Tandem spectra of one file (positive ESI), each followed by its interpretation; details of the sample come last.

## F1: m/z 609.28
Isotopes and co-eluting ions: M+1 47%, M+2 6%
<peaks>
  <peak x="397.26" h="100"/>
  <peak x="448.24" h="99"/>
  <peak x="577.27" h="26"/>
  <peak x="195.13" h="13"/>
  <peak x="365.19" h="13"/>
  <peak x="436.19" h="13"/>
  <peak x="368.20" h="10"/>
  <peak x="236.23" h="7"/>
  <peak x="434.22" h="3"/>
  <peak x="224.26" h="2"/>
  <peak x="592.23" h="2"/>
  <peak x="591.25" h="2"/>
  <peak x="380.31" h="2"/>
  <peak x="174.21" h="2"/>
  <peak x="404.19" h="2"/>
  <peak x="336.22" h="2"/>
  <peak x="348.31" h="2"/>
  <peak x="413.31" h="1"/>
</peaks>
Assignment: Best ion formula, uncertain: C33H41N2O9+. The call may need more than this one scan. tR 2426 s. Energy setting: 35.

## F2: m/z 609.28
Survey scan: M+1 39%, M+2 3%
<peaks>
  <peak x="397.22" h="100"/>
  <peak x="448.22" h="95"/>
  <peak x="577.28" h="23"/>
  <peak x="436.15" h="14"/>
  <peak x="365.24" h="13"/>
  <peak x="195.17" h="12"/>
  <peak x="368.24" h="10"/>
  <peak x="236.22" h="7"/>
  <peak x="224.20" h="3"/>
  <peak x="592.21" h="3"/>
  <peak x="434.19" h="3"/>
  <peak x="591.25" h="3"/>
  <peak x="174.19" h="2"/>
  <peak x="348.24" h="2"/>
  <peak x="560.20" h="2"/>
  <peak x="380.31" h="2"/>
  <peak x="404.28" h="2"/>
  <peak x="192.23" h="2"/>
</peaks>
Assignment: Best ion formula, uncertain: C33H41N2O9+. The call may need more than this one scan. tR 2422 s. Energy setting: 35.

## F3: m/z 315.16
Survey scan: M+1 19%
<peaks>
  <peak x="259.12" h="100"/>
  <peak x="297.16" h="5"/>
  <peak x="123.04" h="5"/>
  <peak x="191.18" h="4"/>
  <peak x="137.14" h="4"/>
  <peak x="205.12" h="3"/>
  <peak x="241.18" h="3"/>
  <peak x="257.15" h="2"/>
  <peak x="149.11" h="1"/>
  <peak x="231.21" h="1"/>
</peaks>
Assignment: Best ion formula, uncertain: C19H23O4+. The call may need more than this one scan. tR 2453 s. Energy setting: 35.

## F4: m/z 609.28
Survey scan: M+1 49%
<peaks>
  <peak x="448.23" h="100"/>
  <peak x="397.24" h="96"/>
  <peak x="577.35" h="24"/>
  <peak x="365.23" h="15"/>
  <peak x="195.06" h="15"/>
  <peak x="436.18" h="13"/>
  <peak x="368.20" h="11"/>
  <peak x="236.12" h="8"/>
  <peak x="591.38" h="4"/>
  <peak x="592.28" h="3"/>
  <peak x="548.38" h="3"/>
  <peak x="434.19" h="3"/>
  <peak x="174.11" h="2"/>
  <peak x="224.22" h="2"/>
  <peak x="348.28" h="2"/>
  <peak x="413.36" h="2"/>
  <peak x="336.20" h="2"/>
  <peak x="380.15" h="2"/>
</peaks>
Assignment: Best ion formula, uncertain: C33H41N2O9+. The call may need more than this one scan. (p = 0.70). tR 2758 s. Energy setting: 35.
Possible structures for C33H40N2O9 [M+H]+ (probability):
Reserpine, COC(=O)C1C2CC3c4[nH]c5cc(OC)ccc5c4CCN3CC2CC(OC(=O)c2cc(OC)c(OC)c(OC)c2)C1OC, p=0.51
Methoserpidine, COC(=O)C1C2CC3c4[nH]c5ccc(OC)cc5c4CCN3CC2CC(OC(=O)c2cc(OC)c(OC)c(OC)c2)C1OC, p=0.06
something else, p=0.43

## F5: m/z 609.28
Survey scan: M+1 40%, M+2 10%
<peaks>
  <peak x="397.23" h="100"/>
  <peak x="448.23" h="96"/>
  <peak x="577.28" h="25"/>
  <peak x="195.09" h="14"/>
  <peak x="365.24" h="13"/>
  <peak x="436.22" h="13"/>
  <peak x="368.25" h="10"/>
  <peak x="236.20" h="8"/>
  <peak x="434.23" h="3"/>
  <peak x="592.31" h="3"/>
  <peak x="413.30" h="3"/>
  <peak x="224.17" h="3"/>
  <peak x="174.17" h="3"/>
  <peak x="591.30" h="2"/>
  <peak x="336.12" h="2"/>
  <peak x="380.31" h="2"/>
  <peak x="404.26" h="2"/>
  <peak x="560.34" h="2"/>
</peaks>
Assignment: Best ion formula, uncertain: C33H41N2O9+. The call may need more than this one scan. (p = 0.68). tR 2452 s. Energy setting: 35.
Possible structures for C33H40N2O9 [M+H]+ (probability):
Reserpine, COC(=O)C1C2CC3c4[nH]c5cc(OC)ccc5c4CCN3CC2CC(OC(=O)c2cc(OC)c(OC)c(OC)c2)C1OC, p=0.51
Methoserpidine, COC(=O)C1C2CC3c4[nH]c5ccc(OC)cc5c4CCN3CC2CC(OC(=O)c2cc(OC)c(OC)c(OC)c2)C1OC, p=0.06
something else, p=0.43

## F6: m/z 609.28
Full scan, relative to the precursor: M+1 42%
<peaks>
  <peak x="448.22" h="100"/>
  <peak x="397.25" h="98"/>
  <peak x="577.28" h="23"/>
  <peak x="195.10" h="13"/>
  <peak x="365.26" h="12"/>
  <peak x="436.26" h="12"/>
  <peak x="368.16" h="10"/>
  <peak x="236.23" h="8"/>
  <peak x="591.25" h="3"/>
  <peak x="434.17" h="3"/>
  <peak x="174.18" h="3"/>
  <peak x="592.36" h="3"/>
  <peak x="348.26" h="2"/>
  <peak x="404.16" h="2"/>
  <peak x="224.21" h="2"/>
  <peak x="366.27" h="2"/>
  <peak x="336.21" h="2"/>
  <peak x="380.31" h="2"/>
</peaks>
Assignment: [M+H]+ of C33H40N2O9; best candidate, uncertain: Reserpine, COC(=O)C1C2CC3c4[nH]c5cc(OC)ccc5c4CCN3CC2CC(OC(=O)c2cc(OC)c(OC)c(OC)c2)C1OC. The call may need more than this one scan. (p = 0.55). tR 2453 s. Energy setting: 35.
Possible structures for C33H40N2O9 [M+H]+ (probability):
Reserpine, COC(=O)C1C2CC3c4[nH]c5cc(OC)ccc5c4CCN3CC2CC(OC(=O)c2cc(OC)c(OC)c(OC)c2)C1OC, p=0.55
Methoserpidine, COC(=O)C1C2CC3c4[nH]c5ccc(OC)cc5c4CCN3CC2CC(OC(=O)c2cc(OC)c(OC)c(OC)c2)C1OC, p=0.07
something else, p=0.38

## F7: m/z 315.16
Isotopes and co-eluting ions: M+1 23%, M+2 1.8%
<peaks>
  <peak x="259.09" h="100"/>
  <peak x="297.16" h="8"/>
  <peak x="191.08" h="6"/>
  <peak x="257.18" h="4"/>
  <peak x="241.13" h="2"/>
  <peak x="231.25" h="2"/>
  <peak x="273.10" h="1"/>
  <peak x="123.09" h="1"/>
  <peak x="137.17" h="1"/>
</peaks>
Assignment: Best ion formula, uncertain: C19H23O4+. The call may need more than this one scan. (p = 0.80). tR 2447 s. Energy setting: 35.
Possible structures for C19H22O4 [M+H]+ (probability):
C=CC(C)(C)c1cc2cc3c(cc2oc1=O)OC(C(C)(C)O)C3, p=0.41
C=CC(C)(C)c1cc2ccc3c(c2oc1=O)CC(C(C)(C)O)O3, p=0.04
something else, p=0.55

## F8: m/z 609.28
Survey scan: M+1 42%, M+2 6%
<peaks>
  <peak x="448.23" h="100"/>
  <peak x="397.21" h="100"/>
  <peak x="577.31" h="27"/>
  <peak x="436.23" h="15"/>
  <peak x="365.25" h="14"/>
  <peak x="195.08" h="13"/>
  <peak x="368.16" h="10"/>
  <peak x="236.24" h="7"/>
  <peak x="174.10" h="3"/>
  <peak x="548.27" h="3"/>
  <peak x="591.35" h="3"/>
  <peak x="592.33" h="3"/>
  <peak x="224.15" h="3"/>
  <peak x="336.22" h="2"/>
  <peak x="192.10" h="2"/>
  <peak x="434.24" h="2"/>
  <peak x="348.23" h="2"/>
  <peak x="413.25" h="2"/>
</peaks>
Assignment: Best ion formula, uncertain: C33H41N2O9+. The call may need more than this one scan. (p = 0.75). tR 2754 s. Energy setting: 35.
Possible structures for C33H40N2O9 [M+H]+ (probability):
Reserpine, COC(=O)C1C2CC3c4[nH]c5cc(OC)ccc5c4CCN3CC2CC(OC(=O)c2cc(OC)c(OC)c(OC)c2)C1OC, p=0.51
Methoserpidine, COC(=O)C1C2CC3c4[nH]c5ccc(OC)cc5c4CCN3CC2CC(OC(=O)c2cc(OC)c(OC)c(OC)c2)C1OC, p=0.06
something else, p=0.43

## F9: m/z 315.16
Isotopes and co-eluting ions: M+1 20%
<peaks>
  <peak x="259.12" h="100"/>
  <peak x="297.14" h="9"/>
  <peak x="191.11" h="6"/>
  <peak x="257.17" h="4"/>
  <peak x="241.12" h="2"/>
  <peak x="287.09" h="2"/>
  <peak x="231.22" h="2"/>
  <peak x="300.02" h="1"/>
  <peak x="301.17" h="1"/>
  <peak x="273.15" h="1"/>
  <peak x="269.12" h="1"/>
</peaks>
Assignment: Best ion formula, uncertain: C19H23O4+. The call may need more than this one scan. tR 2445 s. Energy setting: 35.

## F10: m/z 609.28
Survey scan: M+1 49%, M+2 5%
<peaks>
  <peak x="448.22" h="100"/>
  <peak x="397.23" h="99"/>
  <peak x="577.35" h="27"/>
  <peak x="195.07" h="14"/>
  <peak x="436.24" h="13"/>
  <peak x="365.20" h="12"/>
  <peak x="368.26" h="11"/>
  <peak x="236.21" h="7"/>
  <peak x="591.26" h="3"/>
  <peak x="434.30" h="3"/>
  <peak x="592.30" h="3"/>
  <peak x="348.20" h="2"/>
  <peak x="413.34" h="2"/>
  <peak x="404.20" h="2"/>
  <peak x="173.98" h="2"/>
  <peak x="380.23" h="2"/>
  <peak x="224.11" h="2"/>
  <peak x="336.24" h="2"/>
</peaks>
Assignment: Best ion formula, uncertain: C33H41N2O9+. The call may need more than this one scan. (p = 0.68). tR 2431 s. Energy setting: 35.
Possible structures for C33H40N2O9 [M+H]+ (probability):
Reserpine, COC(=O)C1C2CC3c4[nH]c5cc(OC)ccc5c4CCN3CC2CC(OC(=O)c2cc(OC)c(OC)c(OC)c2)C1OC, p=0.51
Methoserpidine, COC(=O)C1C2CC3c4[nH]c5ccc(OC)cc5c4CCN3CC2CC(OC(=O)c2cc(OC)c(OC)c(OC)c2)C1OC, p=0.06
something else, p=0.43

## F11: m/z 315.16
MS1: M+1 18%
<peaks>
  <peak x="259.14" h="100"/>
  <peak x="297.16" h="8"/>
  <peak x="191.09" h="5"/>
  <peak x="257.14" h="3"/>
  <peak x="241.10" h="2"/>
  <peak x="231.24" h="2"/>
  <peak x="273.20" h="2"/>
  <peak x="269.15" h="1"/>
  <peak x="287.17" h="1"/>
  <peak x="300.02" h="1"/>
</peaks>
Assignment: Best ion formula, uncertain: C19H23O4+. The call may need more than this one scan. tR 2446 s. Energy setting: 35.

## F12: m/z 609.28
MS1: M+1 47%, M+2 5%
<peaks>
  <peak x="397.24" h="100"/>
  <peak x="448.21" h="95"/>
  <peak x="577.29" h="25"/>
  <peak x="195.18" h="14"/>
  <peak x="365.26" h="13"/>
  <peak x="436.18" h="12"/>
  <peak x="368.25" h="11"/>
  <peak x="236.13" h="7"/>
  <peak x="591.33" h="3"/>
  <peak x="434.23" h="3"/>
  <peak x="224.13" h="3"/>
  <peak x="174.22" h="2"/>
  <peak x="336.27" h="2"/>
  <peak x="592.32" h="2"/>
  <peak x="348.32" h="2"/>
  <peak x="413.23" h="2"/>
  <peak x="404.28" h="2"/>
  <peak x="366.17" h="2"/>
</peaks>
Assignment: Best ion formula, uncertain: C33H41N2O9+. The call may need more than this one scan. (p = 0.71). tR 2409 s. Energy setting: 35.
Possible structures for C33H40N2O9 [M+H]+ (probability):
Reserpine, COC(=O)C1C2CC3c4[nH]c5cc(OC)ccc5c4CCN3CC2CC(OC(=O)c2cc(OC)c(OC)c(OC)c2)C1OC, p=0.51
Methoserpidine, COC(=O)C1C2CC3c4[nH]c5ccc(OC)cc5c4CCN3CC2CC(OC(=O)c2cc(OC)c(OC)c(OC)c2)C1OC, p=0.06
something else, p=0.43

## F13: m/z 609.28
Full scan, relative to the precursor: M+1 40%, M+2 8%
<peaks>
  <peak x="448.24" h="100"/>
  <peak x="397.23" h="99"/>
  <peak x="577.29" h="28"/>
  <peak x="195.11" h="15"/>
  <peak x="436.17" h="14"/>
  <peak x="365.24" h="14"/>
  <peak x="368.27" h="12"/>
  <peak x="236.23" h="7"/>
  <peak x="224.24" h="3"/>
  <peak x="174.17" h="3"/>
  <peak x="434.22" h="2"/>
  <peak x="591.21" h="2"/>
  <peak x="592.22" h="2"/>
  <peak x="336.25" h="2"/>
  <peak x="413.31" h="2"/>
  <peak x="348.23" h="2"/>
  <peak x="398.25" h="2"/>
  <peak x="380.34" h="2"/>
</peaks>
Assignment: Best ion formula, uncertain: C33H41N2O9+. The call may need more than this one scan. (p = 0.71). tR 2435 s. Energy setting: 35.
Possible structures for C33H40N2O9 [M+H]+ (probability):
Reserpine, COC(=O)C1C2CC3c4[nH]c5cc(OC)ccc5c4CCN3CC2CC(OC(=O)c2cc(OC)c(OC)c(OC)c2)C1OC, p=0.51
Methoserpidine, COC(=O)C1C2CC3c4[nH]c5ccc(OC)cc5c4CCN3CC2CC(OC(=O)c2cc(OC)c(OC)c(OC)c2)C1OC, p=0.06
something else, p=0.43

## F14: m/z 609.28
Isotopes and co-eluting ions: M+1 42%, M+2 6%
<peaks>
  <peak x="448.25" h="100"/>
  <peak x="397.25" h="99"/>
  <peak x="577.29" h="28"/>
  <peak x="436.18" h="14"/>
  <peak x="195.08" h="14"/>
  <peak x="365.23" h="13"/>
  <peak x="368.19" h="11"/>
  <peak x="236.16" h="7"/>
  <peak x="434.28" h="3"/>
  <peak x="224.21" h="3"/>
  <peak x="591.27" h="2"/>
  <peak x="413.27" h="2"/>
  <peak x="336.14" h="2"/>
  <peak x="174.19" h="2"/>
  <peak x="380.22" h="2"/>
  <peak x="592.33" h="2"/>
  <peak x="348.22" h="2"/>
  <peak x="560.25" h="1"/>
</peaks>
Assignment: Best ion formula, uncertain: C33H41N2O9+. The call may need more than this one scan. (p = 0.68). tR 2411 s. Energy setting: 35.
Possible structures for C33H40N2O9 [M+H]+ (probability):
Reserpine, COC(=O)C1C2CC3c4[nH]c5cc(OC)ccc5c4CCN3CC2CC(OC(=O)c2cc(OC)c(OC)c(OC)c2)C1OC, p=0.51
Methoserpidine, COC(=O)C1C2CC3c4[nH]c5ccc(OC)cc5c4CCN3CC2CC(OC(=O)c2cc(OC)c(OC)c(OC)c2)C1OC, p=0.06
something else, p=0.43

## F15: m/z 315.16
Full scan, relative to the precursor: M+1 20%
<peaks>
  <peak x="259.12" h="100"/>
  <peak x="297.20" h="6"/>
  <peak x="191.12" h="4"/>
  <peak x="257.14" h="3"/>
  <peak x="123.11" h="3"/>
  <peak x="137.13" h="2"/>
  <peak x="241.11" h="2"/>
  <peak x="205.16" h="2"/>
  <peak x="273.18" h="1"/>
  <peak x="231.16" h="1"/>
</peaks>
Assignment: Best ion formula, uncertain: C19H23O4+. The call may need more than this one scan. tR 2450 s. Energy setting: 35.

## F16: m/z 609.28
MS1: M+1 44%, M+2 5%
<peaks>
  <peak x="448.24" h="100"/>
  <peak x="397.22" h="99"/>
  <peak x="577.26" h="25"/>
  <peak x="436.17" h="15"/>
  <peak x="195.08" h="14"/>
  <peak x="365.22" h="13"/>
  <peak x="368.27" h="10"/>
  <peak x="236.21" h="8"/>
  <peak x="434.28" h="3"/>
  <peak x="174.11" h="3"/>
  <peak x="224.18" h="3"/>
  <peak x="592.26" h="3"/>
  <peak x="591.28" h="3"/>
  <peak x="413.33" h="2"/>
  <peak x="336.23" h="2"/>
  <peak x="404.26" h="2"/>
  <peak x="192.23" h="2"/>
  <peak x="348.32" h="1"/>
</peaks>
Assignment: Best ion formula, uncertain: C33H41N2O9+. The call may need more than this one scan. (p = 0.67). tR 2423 s. Energy setting: 35.
Possible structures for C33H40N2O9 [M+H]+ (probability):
Reserpine, COC(=O)C1C2CC3c4[nH]c5cc(OC)ccc5c4CCN3CC2CC(OC(=O)c2cc(OC)c(OC)c(OC)c2)C1OC, p=0.51
Methoserpidine, COC(=O)C1C2CC3c4[nH]c5ccc(OC)cc5c4CCN3CC2CC(OC(=O)c2cc(OC)c(OC)c(OC)c2)C1OC, p=0.06
something else, p=0.43

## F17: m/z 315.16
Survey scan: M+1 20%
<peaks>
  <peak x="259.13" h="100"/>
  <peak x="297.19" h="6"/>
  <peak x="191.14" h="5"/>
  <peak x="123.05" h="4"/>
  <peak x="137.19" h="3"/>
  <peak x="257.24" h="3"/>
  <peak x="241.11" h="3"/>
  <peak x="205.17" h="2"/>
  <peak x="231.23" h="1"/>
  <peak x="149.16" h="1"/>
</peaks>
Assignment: Best ion formula, uncertain: C19H23O4+. The call may need more than this one scan. tR 2451 s. Energy setting: 35.

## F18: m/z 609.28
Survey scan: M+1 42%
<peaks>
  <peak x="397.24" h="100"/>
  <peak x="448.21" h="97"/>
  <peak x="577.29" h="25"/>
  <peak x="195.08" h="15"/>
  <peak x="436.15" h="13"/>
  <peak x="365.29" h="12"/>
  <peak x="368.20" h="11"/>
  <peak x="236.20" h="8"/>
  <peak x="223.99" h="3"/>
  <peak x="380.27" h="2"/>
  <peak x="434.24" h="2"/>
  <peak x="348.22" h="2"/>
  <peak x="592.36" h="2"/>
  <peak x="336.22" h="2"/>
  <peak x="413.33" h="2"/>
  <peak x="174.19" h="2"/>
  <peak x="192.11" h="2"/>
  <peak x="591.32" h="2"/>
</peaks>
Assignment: Best ion formula, uncertain: C33H41N2O9+. The call may need more than this one scan. tR 2412 s. Energy setting: 35.

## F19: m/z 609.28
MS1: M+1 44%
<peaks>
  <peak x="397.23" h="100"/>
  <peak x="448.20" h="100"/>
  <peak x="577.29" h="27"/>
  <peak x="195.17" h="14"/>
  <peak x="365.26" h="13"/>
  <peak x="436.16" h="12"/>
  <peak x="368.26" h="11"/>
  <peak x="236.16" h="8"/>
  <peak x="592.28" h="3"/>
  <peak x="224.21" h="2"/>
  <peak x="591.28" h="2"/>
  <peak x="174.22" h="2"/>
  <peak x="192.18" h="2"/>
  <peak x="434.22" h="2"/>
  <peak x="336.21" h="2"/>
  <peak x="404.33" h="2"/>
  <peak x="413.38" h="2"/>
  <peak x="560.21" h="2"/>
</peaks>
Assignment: [M+H]+ of C33H40N2O9; best candidate, uncertain: Reserpine, COC(=O)C1C2CC3c4[nH]c5cc(OC)ccc5c4CCN3CC2CC(OC(=O)c2cc(OC)c(OC)c(OC)c2)C1OC. The call may need more than this one scan. (p = 0.51). tR 2433 s. Energy setting: 35.
Possible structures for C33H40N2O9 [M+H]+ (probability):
Reserpine, COC(=O)C1C2CC3c4[nH]c5cc(OC)ccc5c4CCN3CC2CC(OC(=O)c2cc(OC)c(OC)c(OC)c2)C1OC, p=0.51
Methoserpidine, COC(=O)C1C2CC3c4[nH]c5ccc(OC)cc5c4CCN3CC2CC(OC(=O)c2cc(OC)c(OC)c(OC)c2)C1OC, p=0.07
something else, p=0.42

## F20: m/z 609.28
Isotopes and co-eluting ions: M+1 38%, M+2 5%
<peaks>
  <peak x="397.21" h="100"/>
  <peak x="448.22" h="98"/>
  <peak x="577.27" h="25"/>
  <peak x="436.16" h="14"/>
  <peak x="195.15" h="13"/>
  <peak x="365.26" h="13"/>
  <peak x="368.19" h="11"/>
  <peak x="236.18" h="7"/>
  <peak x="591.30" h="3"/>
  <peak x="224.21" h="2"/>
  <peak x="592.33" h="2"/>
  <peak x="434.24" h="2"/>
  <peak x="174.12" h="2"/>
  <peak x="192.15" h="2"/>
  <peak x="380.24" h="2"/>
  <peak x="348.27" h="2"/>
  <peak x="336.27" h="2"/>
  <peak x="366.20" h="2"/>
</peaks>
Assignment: Best ion formula, uncertain: C33H41N2O9+. The call may need more than this one scan. (p = 0.74). tR 2415 s. Energy setting: 35.
Possible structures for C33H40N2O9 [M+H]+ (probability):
Reserpine, COC(=O)C1C2CC3c4[nH]c5cc(OC)ccc5c4CCN3CC2CC(OC(=O)c2cc(OC)c(OC)c(OC)c2)C1OC, p=0.51
Methoserpidine, COC(=O)C1C2CC3c4[nH]c5ccc(OC)cc5c4CCN3CC2CC(OC(=O)c2cc(OC)c(OC)c(OC)c2)C1OC, p=0.06
something else, p=0.43

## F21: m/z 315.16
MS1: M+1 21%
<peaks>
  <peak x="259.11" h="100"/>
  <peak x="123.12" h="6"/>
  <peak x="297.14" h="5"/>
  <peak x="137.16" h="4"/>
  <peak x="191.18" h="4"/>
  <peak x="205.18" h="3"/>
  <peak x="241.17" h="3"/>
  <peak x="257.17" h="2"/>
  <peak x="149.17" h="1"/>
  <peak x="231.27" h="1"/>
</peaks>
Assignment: Best ion formula, uncertain: C19H23O4+. The call may need more than this one scan. tR 2454 s. Energy setting: 35.

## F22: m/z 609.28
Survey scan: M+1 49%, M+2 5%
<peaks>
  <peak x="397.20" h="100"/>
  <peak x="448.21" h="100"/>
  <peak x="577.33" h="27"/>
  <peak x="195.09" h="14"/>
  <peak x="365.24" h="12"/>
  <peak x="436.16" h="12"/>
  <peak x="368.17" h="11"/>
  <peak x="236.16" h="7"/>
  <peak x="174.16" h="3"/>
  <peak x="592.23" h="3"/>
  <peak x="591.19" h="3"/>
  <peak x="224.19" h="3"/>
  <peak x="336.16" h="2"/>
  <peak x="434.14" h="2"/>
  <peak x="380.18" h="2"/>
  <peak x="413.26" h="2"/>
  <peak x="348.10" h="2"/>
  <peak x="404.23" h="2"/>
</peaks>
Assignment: [M+H]+ of C33H40N2O9; a weak lead is Reserpine, COC(=O)C1C2CC3c4[nH]c5cc(OC)ccc5c4CCN3CC2CC(OC(=O)c2cc(OC)c(OC)c(OC)c2)C1OC or something close to it. The call may need more than this one scan. (p = 0.54). tR 2429 s. Energy setting: 35.
Possible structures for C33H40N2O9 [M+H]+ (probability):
Reserpine, COC(=O)C1C2CC3c4[nH]c5cc(OC)ccc5c4CCN3CC2CC(OC(=O)c2cc(OC)c(OC)c(OC)c2)C1OC, p=0.50
Methoserpidine, COC(=O)C1C2CC3c4[nH]c5ccc(OC)cc5c4CCN3CC2CC(OC(=O)c2cc(OC)c(OC)c(OC)c2)C1OC, p=0.06
something else, p=0.44

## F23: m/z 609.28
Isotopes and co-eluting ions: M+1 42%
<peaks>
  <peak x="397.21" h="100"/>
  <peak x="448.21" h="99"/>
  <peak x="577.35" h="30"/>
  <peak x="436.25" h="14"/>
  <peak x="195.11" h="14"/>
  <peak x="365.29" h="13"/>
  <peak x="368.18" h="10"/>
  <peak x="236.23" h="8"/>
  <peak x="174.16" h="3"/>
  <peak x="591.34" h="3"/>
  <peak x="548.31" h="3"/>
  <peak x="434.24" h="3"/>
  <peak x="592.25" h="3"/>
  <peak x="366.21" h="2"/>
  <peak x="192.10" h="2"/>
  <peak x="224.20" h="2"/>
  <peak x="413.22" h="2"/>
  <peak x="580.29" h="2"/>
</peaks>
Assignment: Best ion formula, uncertain: C33H41N2O9+. The call may need more than this one scan. (p = 0.72). tR 2756 s. Energy setting: 35.
Possible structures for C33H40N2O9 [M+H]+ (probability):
Reserpine, COC(=O)C1C2CC3c4[nH]c5cc(OC)ccc5c4CCN3CC2CC(OC(=O)c2cc(OC)c(OC)c(OC)c2)C1OC, p=0.51
Methoserpidine, COC(=O)C1C2CC3c4[nH]c5ccc(OC)cc5c4CCN3CC2CC(OC(=O)c2cc(OC)c(OC)c(OC)c2)C1OC, p=0.06
something else, p=0.43

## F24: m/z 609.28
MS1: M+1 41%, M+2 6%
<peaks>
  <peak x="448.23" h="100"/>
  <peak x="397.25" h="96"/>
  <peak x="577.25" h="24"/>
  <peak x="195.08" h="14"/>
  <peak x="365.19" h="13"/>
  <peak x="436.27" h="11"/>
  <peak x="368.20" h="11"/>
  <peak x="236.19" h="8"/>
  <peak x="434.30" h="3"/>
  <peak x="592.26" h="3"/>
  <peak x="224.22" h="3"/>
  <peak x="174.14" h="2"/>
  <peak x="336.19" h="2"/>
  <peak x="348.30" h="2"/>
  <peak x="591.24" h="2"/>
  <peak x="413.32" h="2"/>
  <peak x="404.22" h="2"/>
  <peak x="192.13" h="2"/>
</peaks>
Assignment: Best ion formula, uncertain: C33H41N2O9+. The call may need more than this one scan. (p = 0.68). tR 2430 s. Energy setting: 35.
Possible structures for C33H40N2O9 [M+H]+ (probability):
Reserpine, COC(=O)C1C2CC3c4[nH]c5cc(OC)ccc5c4CCN3CC2CC(OC(=O)c2cc(OC)c(OC)c(OC)c2)C1OC, p=0.51
Methoserpidine, COC(=O)C1C2CC3c4[nH]c5ccc(OC)cc5c4CCN3CC2CC(OC(=O)c2cc(OC)c(OC)c(OC)c2)C1OC, p=0.06
something else, p=0.43

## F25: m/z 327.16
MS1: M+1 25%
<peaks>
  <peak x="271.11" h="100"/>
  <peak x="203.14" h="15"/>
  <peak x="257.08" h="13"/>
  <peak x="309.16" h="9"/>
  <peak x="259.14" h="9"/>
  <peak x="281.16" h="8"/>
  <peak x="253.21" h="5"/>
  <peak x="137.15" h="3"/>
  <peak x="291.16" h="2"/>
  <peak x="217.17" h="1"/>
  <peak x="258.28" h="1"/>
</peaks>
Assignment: Best ion formula, uncertain: C20H23O4+. The call may need more than this one scan. tR 2643 s. Energy setting: 35.

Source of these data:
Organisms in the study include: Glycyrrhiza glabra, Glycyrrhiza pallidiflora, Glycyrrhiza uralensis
Mass spectrometer: LTQ-FT (Thermo Fisher Scientific)
This injection: tissue: leaf; organism: Glycyrrhiza uralensis; isolate: KDRI2022_SE34_GU0001
Study: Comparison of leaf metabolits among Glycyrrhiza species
